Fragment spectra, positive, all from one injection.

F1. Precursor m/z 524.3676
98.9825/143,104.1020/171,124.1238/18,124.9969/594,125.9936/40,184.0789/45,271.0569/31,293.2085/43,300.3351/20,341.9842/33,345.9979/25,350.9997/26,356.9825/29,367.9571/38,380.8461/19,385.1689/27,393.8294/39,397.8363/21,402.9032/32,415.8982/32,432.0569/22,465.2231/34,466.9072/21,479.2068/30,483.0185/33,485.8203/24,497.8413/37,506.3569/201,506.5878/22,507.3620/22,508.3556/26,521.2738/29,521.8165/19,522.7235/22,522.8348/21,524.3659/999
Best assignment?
Ion formula probably C26H55NO7P+. Retention time: 16.8 min.

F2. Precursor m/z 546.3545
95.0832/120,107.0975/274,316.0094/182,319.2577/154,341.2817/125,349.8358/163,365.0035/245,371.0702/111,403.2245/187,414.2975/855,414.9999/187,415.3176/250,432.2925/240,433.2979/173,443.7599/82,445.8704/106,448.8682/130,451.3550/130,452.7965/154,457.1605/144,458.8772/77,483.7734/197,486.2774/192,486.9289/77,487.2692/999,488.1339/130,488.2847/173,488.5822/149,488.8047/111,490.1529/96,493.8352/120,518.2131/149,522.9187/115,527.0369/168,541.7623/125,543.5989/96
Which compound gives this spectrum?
Ion formula C26H54NNaO7P+; adduct and structure open. Another ion of the same compound would help confirm this. Retention time: 16.9 min.

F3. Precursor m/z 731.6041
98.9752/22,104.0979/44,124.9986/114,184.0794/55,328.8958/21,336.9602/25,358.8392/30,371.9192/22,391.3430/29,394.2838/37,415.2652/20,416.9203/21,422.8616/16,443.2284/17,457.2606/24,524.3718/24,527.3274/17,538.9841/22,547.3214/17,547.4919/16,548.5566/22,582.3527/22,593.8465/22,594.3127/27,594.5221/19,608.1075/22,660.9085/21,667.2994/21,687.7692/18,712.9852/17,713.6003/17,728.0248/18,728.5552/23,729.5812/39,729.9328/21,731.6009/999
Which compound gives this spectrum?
Ion formula probably C41H84N2O6P+. Retention time: 17.1 min.

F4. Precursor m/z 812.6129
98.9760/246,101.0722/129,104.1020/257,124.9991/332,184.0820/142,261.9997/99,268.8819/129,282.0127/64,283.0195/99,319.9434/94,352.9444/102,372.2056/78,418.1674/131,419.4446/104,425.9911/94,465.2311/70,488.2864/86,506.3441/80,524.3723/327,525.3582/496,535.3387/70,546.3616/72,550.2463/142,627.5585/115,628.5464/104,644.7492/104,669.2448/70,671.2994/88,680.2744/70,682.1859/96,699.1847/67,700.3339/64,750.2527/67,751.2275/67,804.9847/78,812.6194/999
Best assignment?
Tentatively the lipid PC 38:3 (C46H86NO8P, [M+H]+). Retention time: 17.2 min.

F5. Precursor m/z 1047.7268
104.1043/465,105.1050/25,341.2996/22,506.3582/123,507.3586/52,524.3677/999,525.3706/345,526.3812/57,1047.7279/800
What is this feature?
Ion formula C52H109N2O14P2+; adduct and structure open. Some main peaks are unassigned, so the spectrum may be mixed. Retention time: 17.2 min.

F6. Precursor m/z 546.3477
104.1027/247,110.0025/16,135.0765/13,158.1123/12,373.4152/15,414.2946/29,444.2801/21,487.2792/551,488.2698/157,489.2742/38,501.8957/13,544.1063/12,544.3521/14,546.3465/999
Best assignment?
Tentatively the lipid LPC 18:0 (C26H54NO7P, [M+Na]+). This scan alone may not settle the call. Retention time: 17.2 min.

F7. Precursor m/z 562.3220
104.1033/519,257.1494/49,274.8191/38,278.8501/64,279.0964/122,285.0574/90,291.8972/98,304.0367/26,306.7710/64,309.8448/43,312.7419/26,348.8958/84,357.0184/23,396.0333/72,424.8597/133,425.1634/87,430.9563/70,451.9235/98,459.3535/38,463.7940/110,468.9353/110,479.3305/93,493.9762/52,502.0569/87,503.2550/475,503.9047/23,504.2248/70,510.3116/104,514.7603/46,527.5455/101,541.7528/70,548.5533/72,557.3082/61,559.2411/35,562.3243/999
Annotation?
Ion formula probably C26H54KNO7P+. Another ion of the same compound would help confirm this. Retention time: 17.3 min.

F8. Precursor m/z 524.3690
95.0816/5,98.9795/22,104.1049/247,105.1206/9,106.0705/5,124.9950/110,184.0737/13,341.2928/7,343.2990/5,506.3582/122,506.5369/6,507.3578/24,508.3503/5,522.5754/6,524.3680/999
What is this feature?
Ion formula C26H55NO7P+; adduct and structure open. Retention time: 17.4 min.

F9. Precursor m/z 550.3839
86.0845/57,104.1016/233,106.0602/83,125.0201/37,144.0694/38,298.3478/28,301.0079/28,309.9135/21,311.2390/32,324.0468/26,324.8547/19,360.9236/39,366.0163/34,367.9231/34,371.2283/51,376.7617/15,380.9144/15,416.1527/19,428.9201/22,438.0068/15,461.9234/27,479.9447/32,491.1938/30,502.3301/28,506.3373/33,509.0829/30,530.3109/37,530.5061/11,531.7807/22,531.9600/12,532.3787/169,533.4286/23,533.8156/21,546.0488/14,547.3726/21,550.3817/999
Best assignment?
Ion formula probably C28H57NO7P+. Retention time: 17.6 min.

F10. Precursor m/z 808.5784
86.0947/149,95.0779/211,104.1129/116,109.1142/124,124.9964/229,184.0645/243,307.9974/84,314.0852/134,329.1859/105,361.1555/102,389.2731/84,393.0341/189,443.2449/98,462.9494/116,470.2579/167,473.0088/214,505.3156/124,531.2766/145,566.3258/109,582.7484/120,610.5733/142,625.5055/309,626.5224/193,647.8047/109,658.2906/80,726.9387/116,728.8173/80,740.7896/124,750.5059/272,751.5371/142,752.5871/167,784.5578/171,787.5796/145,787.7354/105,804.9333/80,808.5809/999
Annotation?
Tentatively the lipid PC 36:2 (C44H84NO8P, [M+Na]+). Retention time: 17.7 min.

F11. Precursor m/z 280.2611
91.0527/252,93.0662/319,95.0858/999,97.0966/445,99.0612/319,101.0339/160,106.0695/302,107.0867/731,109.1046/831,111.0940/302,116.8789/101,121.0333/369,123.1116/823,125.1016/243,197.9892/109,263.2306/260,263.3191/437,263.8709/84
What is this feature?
By mass alone: 95.0858 C7H11+. Retention time: 17.7 min.

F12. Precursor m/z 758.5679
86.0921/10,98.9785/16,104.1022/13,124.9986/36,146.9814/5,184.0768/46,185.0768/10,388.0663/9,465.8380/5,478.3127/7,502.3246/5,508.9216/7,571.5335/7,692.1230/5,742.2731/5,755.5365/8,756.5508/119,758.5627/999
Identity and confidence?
Ion formula C42H81NO8P+; adduct and structure open. Retention time: 17.8 min.

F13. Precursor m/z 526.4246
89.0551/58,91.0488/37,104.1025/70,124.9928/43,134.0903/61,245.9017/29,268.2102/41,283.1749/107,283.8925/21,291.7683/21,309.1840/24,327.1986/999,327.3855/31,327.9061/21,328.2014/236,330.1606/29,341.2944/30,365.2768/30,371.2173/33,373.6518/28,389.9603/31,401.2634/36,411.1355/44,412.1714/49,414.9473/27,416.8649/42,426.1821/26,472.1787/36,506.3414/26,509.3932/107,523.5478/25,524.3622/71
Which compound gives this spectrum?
Ion formula probably C34H56NO3+. Retention time: 18.0 min.

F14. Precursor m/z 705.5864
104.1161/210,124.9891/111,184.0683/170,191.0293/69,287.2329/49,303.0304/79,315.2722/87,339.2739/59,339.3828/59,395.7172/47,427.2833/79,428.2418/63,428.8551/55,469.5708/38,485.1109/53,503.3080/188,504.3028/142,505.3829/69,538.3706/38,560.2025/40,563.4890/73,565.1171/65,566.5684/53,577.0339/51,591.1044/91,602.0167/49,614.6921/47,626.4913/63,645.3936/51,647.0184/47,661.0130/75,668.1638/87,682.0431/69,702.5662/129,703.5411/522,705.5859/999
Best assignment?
Ion formula probably C39H82N2O6P+. Retention time: 18.0 min.

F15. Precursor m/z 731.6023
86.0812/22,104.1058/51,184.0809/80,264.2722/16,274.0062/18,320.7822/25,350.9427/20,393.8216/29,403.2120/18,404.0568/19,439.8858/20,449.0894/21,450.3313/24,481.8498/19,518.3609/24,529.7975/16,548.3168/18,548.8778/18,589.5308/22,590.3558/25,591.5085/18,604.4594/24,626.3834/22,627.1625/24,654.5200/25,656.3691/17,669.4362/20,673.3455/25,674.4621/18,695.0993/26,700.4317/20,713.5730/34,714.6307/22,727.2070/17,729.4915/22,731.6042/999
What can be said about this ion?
Ion formula probably C41H84N2O6P+. This scan alone may not settle the call. Retention time: 18.2 min.

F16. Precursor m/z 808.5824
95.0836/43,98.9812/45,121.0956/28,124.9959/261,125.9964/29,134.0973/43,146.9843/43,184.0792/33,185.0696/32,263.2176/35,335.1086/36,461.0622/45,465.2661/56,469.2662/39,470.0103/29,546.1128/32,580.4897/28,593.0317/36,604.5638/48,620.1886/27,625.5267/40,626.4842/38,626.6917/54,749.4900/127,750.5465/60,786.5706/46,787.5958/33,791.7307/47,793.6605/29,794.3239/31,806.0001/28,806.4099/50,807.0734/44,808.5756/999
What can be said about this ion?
Ion formula probably C46H83NO8P+. This scan alone may not settle the call. Retention time: 18.2 min.

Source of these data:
Organism: Homo sapiens
Acquired on: micrOTOF-Q II
Study design: Hospitalized patients with moderate or severe COVID-19 were enrolled in a randomized trial of chloroquine plus placebo versus chloroquine plus colchicine. Blood samples were profiled by LC-MS metabolomics to describe the clinical profile and systemic inflammation.
This injection: clinical group: COVID-19 (SARS-CoV-2), hospitalized; material: blood; method: reverse phase C18, ESI positive, micrOTOF-Q II; extract: acetonitrile-methanol (1:1)
Data set: Randomized clinical trial for the treatment of moderate to severe cases of the disease caused by the new coronavirus-2019 with chloroquine and placebo versus chloroquine and colchicine
